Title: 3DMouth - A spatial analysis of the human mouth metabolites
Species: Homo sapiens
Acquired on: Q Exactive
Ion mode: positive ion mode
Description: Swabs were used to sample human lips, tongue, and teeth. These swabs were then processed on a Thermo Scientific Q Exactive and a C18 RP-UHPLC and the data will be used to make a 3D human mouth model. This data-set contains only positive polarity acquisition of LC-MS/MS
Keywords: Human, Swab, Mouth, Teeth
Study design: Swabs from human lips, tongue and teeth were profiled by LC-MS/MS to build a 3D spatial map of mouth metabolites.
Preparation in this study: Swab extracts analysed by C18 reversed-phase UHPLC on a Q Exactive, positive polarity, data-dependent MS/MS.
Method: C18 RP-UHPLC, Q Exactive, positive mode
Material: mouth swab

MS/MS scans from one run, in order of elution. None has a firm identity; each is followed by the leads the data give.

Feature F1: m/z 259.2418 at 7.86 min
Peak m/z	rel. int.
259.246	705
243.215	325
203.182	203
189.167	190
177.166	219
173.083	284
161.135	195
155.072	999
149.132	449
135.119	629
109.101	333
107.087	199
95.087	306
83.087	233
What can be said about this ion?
Ion formula C19H31+; adduct and structure open. A better scan would help confirm this.

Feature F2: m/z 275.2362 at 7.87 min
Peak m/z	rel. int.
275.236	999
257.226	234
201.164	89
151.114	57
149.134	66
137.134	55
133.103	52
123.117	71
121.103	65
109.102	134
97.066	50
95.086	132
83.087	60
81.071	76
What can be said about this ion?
Best ion formula, uncertain: C19H31O+. A better scan would help confirm this.

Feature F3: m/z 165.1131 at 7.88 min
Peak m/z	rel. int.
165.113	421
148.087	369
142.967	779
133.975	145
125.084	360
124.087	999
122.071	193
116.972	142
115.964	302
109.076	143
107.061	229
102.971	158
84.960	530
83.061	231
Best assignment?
Best ion formula, uncertain: C8H13N4+. Much of the strong signal is not assigned to this ion.

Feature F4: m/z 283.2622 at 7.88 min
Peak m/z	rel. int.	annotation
265.252	497
247.242	722
163.148	441
149.132	626	C11H17+
135.117	754	C10H15+
121.101	734	C9H13+
109.101	595	C8H13+
107.086	530	C8H11+
97.102	958	C7H13+
95.086	923	C7H11+
93.070	453	C7H9+
85.102	603	C6H13+
83.086	999	C6H11+
81.070	759	C6H9+
Which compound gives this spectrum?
Ion C18H35O2+, likely [M+H]+ of C18H34O2; structure open. (p = 0.86)

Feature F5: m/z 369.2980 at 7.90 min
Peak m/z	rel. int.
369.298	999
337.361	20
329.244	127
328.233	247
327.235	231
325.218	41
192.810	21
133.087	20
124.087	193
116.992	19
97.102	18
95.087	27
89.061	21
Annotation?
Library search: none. Formula: undetermined. Low-mass fragments fit 124.087 C6H10N3+, 97.102 C7H13+.

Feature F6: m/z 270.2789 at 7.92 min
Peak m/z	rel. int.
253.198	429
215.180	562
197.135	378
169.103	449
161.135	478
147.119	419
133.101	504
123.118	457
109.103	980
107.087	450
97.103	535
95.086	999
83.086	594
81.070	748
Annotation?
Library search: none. Formula: undetermined. Low-mass fragments fit 83.086 C6H11+.

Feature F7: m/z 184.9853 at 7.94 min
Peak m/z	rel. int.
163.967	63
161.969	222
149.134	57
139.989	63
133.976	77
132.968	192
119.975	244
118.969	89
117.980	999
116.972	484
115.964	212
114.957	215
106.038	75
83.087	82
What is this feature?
Likely inorganic or metal-containing ion. (p = 0.80)

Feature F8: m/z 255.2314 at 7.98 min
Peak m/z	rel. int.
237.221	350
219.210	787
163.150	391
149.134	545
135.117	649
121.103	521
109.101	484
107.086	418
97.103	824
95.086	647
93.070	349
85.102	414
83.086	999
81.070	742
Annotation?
Ion formula C16H31O2+; adduct and structure open.

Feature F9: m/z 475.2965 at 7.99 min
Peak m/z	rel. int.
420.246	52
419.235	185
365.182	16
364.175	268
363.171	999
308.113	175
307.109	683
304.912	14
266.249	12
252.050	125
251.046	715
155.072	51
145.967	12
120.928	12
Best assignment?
Ion formula C28H44O4P+; adduct and structure open. A better scan would help confirm this.

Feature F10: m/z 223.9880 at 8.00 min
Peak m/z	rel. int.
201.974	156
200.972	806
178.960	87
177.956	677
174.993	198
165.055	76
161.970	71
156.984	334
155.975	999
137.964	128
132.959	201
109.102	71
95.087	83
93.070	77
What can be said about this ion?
Likely inorganic or metal-containing ion. (p = 0.80)

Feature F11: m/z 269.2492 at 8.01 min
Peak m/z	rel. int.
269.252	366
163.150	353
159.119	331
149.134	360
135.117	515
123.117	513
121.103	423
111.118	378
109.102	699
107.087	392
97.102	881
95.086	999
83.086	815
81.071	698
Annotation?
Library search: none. Formula: undetermined. Low-mass fragments fit 123.117 C9H15+, 109.102 C8H13+, 97.102 C7H13+, 95.086 C7H11+, 83.086 C6H11+.

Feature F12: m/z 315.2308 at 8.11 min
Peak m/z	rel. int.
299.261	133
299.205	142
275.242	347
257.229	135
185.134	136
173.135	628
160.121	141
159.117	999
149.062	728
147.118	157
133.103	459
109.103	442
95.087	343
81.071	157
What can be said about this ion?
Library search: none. Formula: undetermined. Low-mass fragments fit 159.117 C12H15+, 147.118 C11H15+.

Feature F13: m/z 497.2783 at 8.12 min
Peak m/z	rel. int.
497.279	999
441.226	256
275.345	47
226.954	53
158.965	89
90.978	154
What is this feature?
Ion formula C28H43NaO4P+; adduct and structure open. This ion alone may not settle the call.

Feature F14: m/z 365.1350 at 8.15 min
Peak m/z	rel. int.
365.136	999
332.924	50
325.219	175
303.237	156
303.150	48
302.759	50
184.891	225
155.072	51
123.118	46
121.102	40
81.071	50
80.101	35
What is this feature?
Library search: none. Formula: undetermined. Low-mass fragments fit 123.118 C9H15+, 121.102 C9H13+.

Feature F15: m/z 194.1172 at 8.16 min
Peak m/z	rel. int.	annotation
194.118	999	C11H16NO2+ precursor
177.116	33
153.113	93
151.100	67	C9H13NO+•
149.084	31
137.109	30
136.087	64
136.050	45
135.044	468	C8H7O2+
112.087	64
111.093	52
110.073	48
109.078	37
89.061	87
Which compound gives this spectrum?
Ion C11H16NO2+, likely [M+H]+ of C11H15NO2; structure open. (p = 0.85)

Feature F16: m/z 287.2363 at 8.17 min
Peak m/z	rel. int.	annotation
287.237	999	C20H31O+ precursor
271.241	32
270.229	48
269.226	173
245.226	32	C18H29+
243.210	62
229.195	37
173.132	29	C13H17+
135.119	30
135.080	166	C9H11O+
121.101	36	C9H13+
109.101	44	C8H13+
95.086	45	C7H11+
81.070	31	C6H9+
Which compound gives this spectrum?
Ion formula C20H31O+; adduct and structure open. (p = 1.00)

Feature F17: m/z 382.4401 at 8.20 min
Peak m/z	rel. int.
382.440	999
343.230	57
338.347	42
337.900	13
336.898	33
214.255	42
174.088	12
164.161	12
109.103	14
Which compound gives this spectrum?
Best ion formula, uncertain: C26H56N+.

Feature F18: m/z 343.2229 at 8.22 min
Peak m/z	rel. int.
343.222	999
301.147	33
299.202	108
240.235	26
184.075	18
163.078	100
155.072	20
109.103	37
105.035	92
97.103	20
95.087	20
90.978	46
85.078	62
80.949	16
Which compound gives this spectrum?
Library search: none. Formula: undetermined.

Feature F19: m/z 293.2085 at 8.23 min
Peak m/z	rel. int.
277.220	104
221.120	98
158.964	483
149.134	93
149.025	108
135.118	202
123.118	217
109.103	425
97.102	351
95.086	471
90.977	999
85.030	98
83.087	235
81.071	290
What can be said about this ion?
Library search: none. Formula: undetermined. Low-mass fragments fit 97.102 C7H13+, 95.086 C7H11+.

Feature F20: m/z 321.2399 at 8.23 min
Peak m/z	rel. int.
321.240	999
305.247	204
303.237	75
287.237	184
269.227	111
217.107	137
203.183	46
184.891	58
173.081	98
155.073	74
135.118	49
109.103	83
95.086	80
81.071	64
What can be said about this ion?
Best ion formula, uncertain: C18H34NaO3+. A better scan would help confirm this.

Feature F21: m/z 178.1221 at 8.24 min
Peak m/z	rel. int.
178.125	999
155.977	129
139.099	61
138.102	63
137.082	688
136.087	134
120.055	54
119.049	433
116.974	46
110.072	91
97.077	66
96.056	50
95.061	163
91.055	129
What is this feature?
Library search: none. Formula: undetermined. Mass differences fit C3H9N to 119.049. Low-mass fragments fit 138.102 C7H12N3+, 136.087 C7H10N3+, 110.072 C5H8N3+, 91.055 C7H7+.

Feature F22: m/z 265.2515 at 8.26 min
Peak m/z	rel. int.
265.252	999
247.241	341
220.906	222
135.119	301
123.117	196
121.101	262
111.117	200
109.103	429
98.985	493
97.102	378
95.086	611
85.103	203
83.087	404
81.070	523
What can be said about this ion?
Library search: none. Formula: undetermined. Mass differences fit H2O to 247.241. Low-mass fragments fit 123.117 C9H15+, 121.101 C9H13+, 111.117 C8H15+, 97.102 C7H13+, 95.086 C7H11+, 81.070 C6H9+.

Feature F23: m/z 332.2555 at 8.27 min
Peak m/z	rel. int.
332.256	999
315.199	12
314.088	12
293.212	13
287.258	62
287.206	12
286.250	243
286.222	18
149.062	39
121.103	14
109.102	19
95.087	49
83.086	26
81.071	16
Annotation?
Best ion formula, uncertain: C19H35NNaO2+. This ion alone may not settle the call.

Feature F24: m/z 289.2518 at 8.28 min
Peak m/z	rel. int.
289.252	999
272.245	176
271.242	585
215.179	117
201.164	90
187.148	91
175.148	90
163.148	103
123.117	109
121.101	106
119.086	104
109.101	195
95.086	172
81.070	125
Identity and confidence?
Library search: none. Formula: undetermined. Mass differences fit H2O to 271.242. Low-mass fragments fit 163.148 C12H19+, 123.117 C9H15+, 121.101 C9H13+, 119.086 C9H11+, 109.101 C8H13+, 95.086 C7H11+, 81.070 C6H9+.

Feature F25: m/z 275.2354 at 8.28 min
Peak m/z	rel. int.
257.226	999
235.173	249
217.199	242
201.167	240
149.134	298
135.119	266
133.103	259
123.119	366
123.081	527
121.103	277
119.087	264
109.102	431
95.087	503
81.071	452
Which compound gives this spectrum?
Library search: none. Formula: undetermined. Mass differences fit H2O to 257.226. Low-mass fragments fit 109.102 C8H13+.

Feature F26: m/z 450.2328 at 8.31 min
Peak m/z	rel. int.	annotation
435.217	20
434.210	285
433.206	999	C20H33O10+
433.150	37
389.179	108
283.269	39
217.107	145	C10H17O5+
173.081	200	C8H13O4+
156.076	77
155.070	948	C8H11O3+
129.055	21
111.044	111	C6H7O2+
89.061	36
83.050	23
Identity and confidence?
Likely 1,4,7,14,17,20-hexaoxacyclohexacosane-8,13,21,26-tetrone, O=C1CCCCC(=O)OCCOCCOC(=O)CCCCC(=O)OCCOCCO1 (C20H32O10, [M+NH4]+). (p = 0.74).
Structure candidates for C20H32O10 [M+NH4]+, most likely first: 1,4,7,14,17,20-hexaoxacyclohexacosane-8,13,21,26-tetrone, O=C1CCCCC(=O)OCCOCCOC(=O)CCCCC(=O)OCCOCCO1: 74% | not listed: 26%

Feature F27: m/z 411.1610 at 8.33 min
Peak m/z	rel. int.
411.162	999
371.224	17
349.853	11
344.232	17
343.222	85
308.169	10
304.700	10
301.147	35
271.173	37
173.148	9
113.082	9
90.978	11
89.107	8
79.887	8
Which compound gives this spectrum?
Best ion formula, uncertain: C18H28NaO9+. This ion alone may not settle the call.

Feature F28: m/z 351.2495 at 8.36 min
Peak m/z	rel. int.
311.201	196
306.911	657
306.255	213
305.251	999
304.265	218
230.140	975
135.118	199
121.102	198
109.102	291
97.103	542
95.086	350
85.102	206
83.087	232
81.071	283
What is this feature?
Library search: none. Formula: undetermined. Low-mass fragments fit 121.102 C9H13+, 109.102 C8H13+, 95.086 C7H11+.

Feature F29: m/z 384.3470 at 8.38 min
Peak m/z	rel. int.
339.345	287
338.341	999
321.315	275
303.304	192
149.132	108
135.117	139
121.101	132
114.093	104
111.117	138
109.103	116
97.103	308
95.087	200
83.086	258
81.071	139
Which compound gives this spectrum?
Ion formula C23H46NO3+; adduct and structure open. A better scan would help confirm this.
